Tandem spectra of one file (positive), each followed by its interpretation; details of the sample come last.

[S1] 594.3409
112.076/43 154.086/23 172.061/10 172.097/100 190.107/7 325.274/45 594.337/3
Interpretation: Ion formula probably C28H53NO10P+. This scan alone may not settle the call. (p = 0.58). Retention time: 981 s.
Possible structures for C28H52NO10P [M+H]+ (probability): CCCCCCCC=CCCCCCCCC(=O)OCC(O)COP(=O)(O)OCC(NC(=O)CCCC)C(=O)O 0.26; none of these 0.74
Fragment ions: 594.337 C28H53NO10P+ (precursor); 325.274 C20H37O3+; 190.107 C8H16NO4+; 172.097 C8H14NO3+; 172.061 C7H10NO4+; 154.086 C8H12NO2+; 112.076 C6H10NO+

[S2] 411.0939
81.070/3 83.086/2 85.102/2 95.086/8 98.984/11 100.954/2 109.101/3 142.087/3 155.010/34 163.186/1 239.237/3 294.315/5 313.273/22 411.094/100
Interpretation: Low-mass fragments fit 142.087 C7H12NO2+, 109.101 C8H13+, 95.086 C7H11+, 85.102 C6H13+, 81.070 C6H9+. Retention time: 1035 s.

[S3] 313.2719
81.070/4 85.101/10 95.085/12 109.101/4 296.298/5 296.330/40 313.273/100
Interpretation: Ion formula probably C19H37O3+. Retention time: 976 s.

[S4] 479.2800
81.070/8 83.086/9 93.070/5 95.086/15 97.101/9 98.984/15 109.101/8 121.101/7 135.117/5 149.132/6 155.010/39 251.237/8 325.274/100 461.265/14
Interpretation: Ion formula probably C23H44O8P+. Likely class: Glycerophospholipids. (p = 0.81). Retention time: 996 s.
Fragment ions: 461.265 C23H42O7P+ loss of H2O; 325.274 C20H37O3+; 251.237 C17H31O+; 155.010 C3H8O5P+; 149.132 C11H17+; 135.117 C10H15+; 121.101 C9H13+; 109.101 C8H13+; 98.984 H4O4P+; 97.101 C7H13+; 95.086 C7H11+; 93.070 C7H9+; 83.086 C6H11+; 81.070 C6H9+

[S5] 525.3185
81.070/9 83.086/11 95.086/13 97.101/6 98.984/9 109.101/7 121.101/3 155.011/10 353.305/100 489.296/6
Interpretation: A weak lead: LPG 19:1, C25H49O9P, [M+H]+. (p = 0.58). Retention time: 1067 s.
Fragment ions: 489.296 C25H46O7P+ loss of 2 H2O; 353.305 C22H41O3+; 155.011 C3H8O5P+; 109.101 C8H13+; 98.984 H4O4P+; 97.101 C7H13+; 95.086 C7H11+; 83.086 C6H11+; 81.070 C6H9+

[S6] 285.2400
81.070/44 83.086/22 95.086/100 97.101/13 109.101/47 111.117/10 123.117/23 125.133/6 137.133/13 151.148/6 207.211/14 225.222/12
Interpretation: Low-mass fragments fit 83.086 C6H11+, 81.070 C6H9+. Retention time: 1015 s.

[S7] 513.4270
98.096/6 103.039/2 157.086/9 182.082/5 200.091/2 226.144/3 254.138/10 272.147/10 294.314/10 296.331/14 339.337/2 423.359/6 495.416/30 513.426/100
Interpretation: C29H57N2O5+; most likely C29H56N2O5 as [M+H]+. No structure assigned. (p = 0.86). Retention time: 1001 s.
Fragment ions: 513.426 C29H57N2O5+ (precursor); 495.416 C29H55N2O4+ loss of H2O; 423.359 C25H47N2O3+ loss of C4H10O2; 339.337 C21H43N2O+; 296.331 C20H42N+; 294.314 C20H40N+; 254.138 C13H20NO4+; 226.144 C12H20NO3+; 200.091 C9H14NO4+; 182.082 C9H12NO3+; 157.086 C8H13O3+; 103.039 C4H7O3+; 98.096 C6H12N+

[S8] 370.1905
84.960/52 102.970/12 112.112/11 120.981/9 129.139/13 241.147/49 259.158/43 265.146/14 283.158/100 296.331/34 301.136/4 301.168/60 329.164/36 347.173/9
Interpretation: Neutral losses: C5H7NO3 to 241.147. Low-mass fragments fit 129.139 C7H17N2+, 112.112 C7H14N+. Retention time: 986 s.

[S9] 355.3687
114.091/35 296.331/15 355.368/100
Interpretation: [M+H]+ of C22H46N2O; probably CCCCCCCCCCCCCCCCNCCCCNC(C)=O or a near isomer. Likely class: Carboximidic acids and derivatives. (p = 0.80). Retention time: 974 s.
Possible structures for C22H46N2O [M+H]+ (probability): CCCCCCCCCCCCCCCCNCCCCNC(C)=O 0.80; none of these 0.20
Fragment ions: 355.368 C22H47N2O+ (precursor); 296.331 C20H42N+ loss of C2H5NO; 114.091 C6H12NO+

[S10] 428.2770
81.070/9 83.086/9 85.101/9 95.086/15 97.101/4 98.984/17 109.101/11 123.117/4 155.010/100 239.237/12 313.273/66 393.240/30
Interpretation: Probably LPA 16:0, C19H39O7P, as [M+NH4]+. (p = 0.79). Retention time: 1035 s.
Fragment ions: 393.240 C19H38O6P+ loss of H2O + NH3; 239.237 C16H31O+; 155.010 C3H8O5P+; 123.117 C9H15+; 109.101 C8H13+; 98.984 H4O4P+; 95.086 C7H11+; 85.101 C6H13+; 83.086 C6H11+; 81.070 C6H9+

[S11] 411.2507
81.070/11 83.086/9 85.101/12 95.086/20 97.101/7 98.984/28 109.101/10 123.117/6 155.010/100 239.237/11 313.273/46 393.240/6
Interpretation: Probably LPA 16:0, C19H39O7P, as [M+H]+. (p = 0.76). Retention time: 1031 s.
Fragment ions: 393.240 C19H38O6P+ loss of H2O; 313.273 C19H37O3+ loss of H3PO4; 239.237 C16H31O+; 155.010 C3H8O5P+; 123.117 C9H15+; 109.101 C8H13+; 98.984 H4O4P+; 97.101 C7H13+; 95.086 C7H11+; 85.101 C6H13+; 83.086 C6H11+; 81.070 C6H9+

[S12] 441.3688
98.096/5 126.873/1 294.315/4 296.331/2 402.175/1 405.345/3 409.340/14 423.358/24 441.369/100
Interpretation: Ion formula probably C25H49N2O4+. (p = 0.71). Retention time: 1011 s.
Fragment ions: 441.369 C25H49N2O4+ (precursor); 423.358 C25H47N2O3+ loss of H2O; 296.331 C20H42N+; 294.315 C20H40N+; 98.096 C6H12N+

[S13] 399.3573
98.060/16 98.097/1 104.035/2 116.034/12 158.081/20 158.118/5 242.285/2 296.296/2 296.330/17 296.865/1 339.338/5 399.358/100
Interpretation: Ion formula probably C23H47N2O3+. (p = 0.61). Retention time: 991 s.
Fragment ions: 399.358 C23H47N2O3+ (precursor); 339.338 C21H43N2O+ loss of C2H4O2; 296.330 C20H42N+; 296.296 C19H38NO+; 242.285 C16H36N+; 158.118 C8H16NO2+; 158.081 C7H12NO3+; 116.034 C4H6NO3+; 104.035 C3H6NO3+; 98.097 C6H12N+; 98.060 C5H8NO+

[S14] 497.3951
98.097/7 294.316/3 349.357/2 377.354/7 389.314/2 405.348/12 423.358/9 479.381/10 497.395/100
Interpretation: Neutral losses: C8H13NO5 to 294.316. Low-mass fragments fit 98.097 C6H12N+. Retention time: 1022 s.

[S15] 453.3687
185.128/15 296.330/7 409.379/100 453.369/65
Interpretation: Ion formula probably C26H49N2O4+. (p = 0.67). Retention time: 1095 s.
Fragment ions: 453.369 C26H49N2O4+ (precursor); 409.379 C25H49N2O2+ loss of CO2; 296.330 C20H42N+; 185.128 C9H17N2O2+

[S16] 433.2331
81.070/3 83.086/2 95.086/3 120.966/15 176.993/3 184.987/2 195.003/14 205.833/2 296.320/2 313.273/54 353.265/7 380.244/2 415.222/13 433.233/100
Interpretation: Composition C19H39NaO7P+; not identified further. Retention time: 1030 s.

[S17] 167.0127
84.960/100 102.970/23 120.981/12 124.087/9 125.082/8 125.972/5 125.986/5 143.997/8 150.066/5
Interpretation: Reads as inorganic or metal-containing ion. (p = 0.80). Retention time: 1096 s.

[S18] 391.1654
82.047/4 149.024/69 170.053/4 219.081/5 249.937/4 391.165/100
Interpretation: C23H23N2O4+; most likely C23H22N2O4 as [M+H]+. No structure assigned. (p = 0.72). Retention time: 966 s.
Possible structures for C23H22N2O4 [M+H]+ (probability): O=C(NCC(c1ccco1)N1CCc2ccccc2C1)c1ccc2c(c1)OCO2 0.37; none of these 0.63
Fragment ions: 391.165 C23H23N2O4+ (precursor); 219.081 C16H11O+; 149.024 C8H5O3+

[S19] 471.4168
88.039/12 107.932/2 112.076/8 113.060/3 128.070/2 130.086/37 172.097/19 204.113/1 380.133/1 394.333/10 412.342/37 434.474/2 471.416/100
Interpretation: Neutral losses: C3H9N to 412.342. Tentative formulas, best first: C27H55N2O4+, score 0.55. Top candidate: [M+H]+ of C27H54N2O4. Under C27H55N2O4+: peaks explained: 412.342 C24H46NO4+, 394.333 C24H44NO3+, 172.097 C8H14NO3+, 130.086 C6H12NO2+, 128.070 C6H10NO2+, 113.060 C6H9O2+, 112.076 C6H10NO+, 88.039 C3H6NO2+. Retention time: 989 s.

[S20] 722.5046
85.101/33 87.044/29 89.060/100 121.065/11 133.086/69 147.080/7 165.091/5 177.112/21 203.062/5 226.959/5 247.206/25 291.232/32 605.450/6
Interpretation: [M+NH4]+ of C37H68O12; a weak lead is CCCCCCCCCc1ccc(OCCOCCOCCOCCOCCOCCOCCOCCOCCOCCOCCO)cc1 or something close to it. Likely class: Phenol ethers. (p = 0.52). Retention time: 1038 s.
Possible structures for C37H68O12 [M+NH4]+ (probability): CCCCCCCCCc1ccc(OCCOCCOCCOCCOCCOCCOCCOCCOCCOCCOCCO)cc1 0.37; CCCCCCC(C)(C)c1ccc(OCCOCCOCCOCCOCCOCCOCCOCCOCCOCCOCCO)cc1 0.11; CCC(C)CCC(CC)c1ccc(OCCOCCOCCOCCOCCOCCOCCOCCOCCOCCOCCO)cc1 0.06; none of these 0.46
Fragment ions: 291.232 C19H31O2+; 247.206 C17H27O+; 177.112 C8H17O4+; 165.091 C10H13O2+; 147.080 C10H11O+; 133.086 C6H13O3+; 121.065 C8H9O+; 89.060 C4H9O2+; 87.044 C4H7O2+; 85.101 C6H13+

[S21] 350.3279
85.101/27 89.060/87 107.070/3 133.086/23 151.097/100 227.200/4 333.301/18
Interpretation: [M+NH4]+ of C19H40O4; a weak lead is 2-[2-(2-tridecoxyethoxy)ethoxy]ethanol, CCCCCCCCCCCCCOCCOCCOCCO or something close to it. Likely class: Organooxygen compounds. (p = 0.57). Retention time: 1073 s.
Possible structures for C19H40O4 [M+NH4]+ (probability): 2-[2-(2-tridecoxyethoxy)ethoxy]ethanol, CCCCCCCCCCCCCOCCOCCOCCO 0.57; none of these 0.43
Fragment ions: 333.301 C19H41O4+ loss of NH3; 151.097 C6H15O4+; 85.101 C6H13+

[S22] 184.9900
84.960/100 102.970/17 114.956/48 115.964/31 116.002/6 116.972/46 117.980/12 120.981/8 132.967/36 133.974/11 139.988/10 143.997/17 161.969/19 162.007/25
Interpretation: Reads as inorganic or metal-containing ion. (p = 0.80). Retention time: 995 s.

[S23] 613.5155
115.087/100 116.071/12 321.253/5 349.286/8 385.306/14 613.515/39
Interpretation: Tentative formulas, best first: C35H69N2O6+, score 0.62. Under C35H69N2O6+: fragments: 385.306 C21H41N2O4+, 321.253 C19H33N2O2+, 116.071 C5H10NO2+, 115.087 C5H11N2O+. Retention time: 1137 s.

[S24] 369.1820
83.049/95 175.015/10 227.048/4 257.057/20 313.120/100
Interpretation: Ion formula probably C21H25N2O4+. (p = 0.73). Retention time: 966 s.
Fragment ions: 313.120 C17H17N2O4+ loss of C4H8; 257.057 C13H9N2O4+; 83.049 C5H7O+

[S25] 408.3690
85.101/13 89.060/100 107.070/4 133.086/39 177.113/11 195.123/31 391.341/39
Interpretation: [M+NH4]+ of C22H46O5; a weak lead is 2-[2-[2-(2-tetradecoxyethoxy)ethoxy]ethoxy]ethanol, CCCCCCCCCCCCCCOCCOCCOCCOCCO or something close to it. Likely class: Organooxygen compounds. (p = 0.68). Retention time: 1125 s.
Possible structures for C22H46O5 [M+NH4]+ (probability): 2-[2-[2-(2-tetradecoxyethoxy)ethoxy]ethoxy]ethanol, CCCCCCCCCCCCCCOCCOCCOCCOCCO 0.68; none of these 0.32
Fragment ions: 391.341 C22H47O5+ loss of NH3; 195.123 C8H19O5+; 107.070 C4H11O3+; 85.101 C6H13+

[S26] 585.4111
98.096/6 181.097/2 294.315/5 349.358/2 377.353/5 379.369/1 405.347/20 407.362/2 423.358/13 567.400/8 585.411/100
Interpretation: Neutral losses: H2O to 567.400, C6H10O5 to 423.358, C6H12O6 to 405.347. Tentative formulas, best first: C31H57N2O8+, score 0.86. Top candidate: [M+H]+ of C31H56N2O8. Under C31H57N2O8+: fragment formulas: 567.400 C31H55N2O7+, 423.358 C25H47N2O3+, 407.362 C25H47N2O2+, 405.347 C25H45N2O2+, 379.369 C24H47N2O+, 377.353 C24H45N2O+, 349.358 C23H45N2+, 294.315 C20H40N+, 181.097 C9H13N2O2+, 98.096 C6H12N+. Retention time: 983 s.

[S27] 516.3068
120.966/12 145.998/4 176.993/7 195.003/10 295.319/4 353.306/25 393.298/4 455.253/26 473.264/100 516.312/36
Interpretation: C24H48NNaO7P+; most likely C24H48NO7P as [M+Na]+. No structure assigned. Likely class: Glycerophospholipids. (p = 1.00). Retention time: 1026 s.
Fragment ions: 516.312 C24H48NNaO7P+ (precursor); 473.264 C22H43NaO7P+ loss of C2H5N; 455.253 C22H41NaO6P+ loss of C2H7NO; 393.298 C22H42NaO4+; 353.306 C22H41O3+; 195.003 C3H9NaO6P+; 176.993 C3H7NaO5P+

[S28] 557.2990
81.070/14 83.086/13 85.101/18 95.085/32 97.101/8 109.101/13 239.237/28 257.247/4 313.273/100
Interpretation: A weak lead: SQMG 16:0, C25H48O11S, [M+H]+. (p = 0.63). Retention time: 988 s.
Fragment ions: 313.273 C19H37O3+; 257.247 C16H33O2+; 239.237 C16H31O+; 109.101 C8H13+; 97.101 C7H13+; 95.085 C7H11+; 85.101 C6H13+; 83.086 C6H11+; 81.070 C6H9+

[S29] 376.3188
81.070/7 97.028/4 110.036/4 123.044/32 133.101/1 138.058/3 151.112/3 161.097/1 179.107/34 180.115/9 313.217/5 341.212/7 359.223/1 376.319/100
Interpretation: Low-mass fragments fit 151.112 C10H15O+, 123.044 C7H7O2+, 81.070 C6H9+. Retention time: 1093 s.

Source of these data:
Source: Serratia plymuthica
MS platform: Q-Exactive
Preparation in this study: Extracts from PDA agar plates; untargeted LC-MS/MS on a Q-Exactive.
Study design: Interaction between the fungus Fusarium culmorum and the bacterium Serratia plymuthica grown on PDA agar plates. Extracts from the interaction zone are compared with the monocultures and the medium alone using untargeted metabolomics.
Sample metadata: medium: PDA agar; treatment: monoculture
Study: Fusarium - Serratia Interaction
Keywords: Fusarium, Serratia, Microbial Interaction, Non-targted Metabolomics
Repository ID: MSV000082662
